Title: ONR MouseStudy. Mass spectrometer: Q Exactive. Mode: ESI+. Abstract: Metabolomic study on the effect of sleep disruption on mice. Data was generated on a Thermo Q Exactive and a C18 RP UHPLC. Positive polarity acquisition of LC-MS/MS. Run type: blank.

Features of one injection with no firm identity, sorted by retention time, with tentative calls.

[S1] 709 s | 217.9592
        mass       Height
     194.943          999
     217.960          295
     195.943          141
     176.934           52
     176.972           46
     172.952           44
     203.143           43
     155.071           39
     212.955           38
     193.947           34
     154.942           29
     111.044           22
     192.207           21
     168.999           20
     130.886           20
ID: Likely inorganic or metal-containing ion. (p = 0.80)

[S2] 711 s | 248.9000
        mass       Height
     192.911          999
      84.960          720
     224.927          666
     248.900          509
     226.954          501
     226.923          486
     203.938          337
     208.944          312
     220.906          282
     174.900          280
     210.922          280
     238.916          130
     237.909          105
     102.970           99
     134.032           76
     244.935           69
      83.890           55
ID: Likely inorganic or metal-containing ion. (p = 0.80)

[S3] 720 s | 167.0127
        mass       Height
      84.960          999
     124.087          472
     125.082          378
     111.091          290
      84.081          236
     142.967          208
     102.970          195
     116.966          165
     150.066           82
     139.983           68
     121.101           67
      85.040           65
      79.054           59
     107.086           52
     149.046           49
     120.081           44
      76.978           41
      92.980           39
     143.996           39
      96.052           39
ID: No confident formula. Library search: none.
